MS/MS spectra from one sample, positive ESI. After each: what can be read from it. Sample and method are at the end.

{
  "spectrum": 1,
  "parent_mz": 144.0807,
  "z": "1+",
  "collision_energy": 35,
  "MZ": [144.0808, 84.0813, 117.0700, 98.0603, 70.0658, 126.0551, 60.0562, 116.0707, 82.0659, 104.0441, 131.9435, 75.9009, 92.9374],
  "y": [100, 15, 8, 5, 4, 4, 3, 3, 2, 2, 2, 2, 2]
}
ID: The ion is C10H10N+. RT 16.6 min.

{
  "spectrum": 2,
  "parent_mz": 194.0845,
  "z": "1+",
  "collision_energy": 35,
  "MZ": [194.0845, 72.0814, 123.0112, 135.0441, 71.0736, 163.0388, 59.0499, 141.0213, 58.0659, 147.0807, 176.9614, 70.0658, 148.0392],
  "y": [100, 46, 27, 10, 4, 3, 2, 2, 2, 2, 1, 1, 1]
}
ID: Tentatively 3-[2-hydroxypropyl(methyl)amino]propane-1-sulfonic acid, CC(O)CN(C)CCCS(=O)(=O)O or a related isomer (C7H17NO4S, [M+H-H2O]+). RT 16.6 min.
Fragment ions: 59.0499 C3H7O+ | 72.0814 C4H10N+ | 123.0112 C3H7O3S+ (loss of C4H9N) | 194.0845 C7H16NO3S+ precursor
Ranked candidates for C7H17NO4S [M+H-H2O]+: 3-[2-hydroxypropyl(methyl)amino]propane-1-sulfonic acid, CC(O)CN(C)CCCS(=O)(=O)O: 27% | C[N+](C)(CCO)CCCS(=O)(=O)[O-]: 3% | other: 70%

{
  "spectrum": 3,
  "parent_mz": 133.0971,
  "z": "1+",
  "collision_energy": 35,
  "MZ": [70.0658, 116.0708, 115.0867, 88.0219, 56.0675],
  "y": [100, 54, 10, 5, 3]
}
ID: Likely Ornithine, NCCCC(N)C(=O)O (C5H12N2O2, [M+H]+). RT 16.6 min.
Fragment ions: 70.0658 C4H8N+ (loss of CH5NO2) | 115.0867 C5H11N2O+ (loss of H2O) | 116.0708 C5H10NO2+ (loss of NH3)
Ranked candidates for C5H12N2O2 [M+H]+: Ornithine, NCCCC(N)C(=O)O: 83% | other: 17%

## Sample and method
Species: Bacteroides thetaiotaomicron
Acquired on: Thermo Q-Exactive HF
Study design: Stable isotope-resolved metabolomics of polyamine biosynthesis by gut microbes. Fecal microbes from healthy humans and mice, and single Bacteroides strains, were incubated anaerobically with 13C-labelled inulin. Human and mouse microbiomes are compared.
Method: HILIC-HRMS
Treatment: 13C-labelled inulin tracer
Material: microbial cells
Time: 24 h
Strain: ATCC 29148
Project: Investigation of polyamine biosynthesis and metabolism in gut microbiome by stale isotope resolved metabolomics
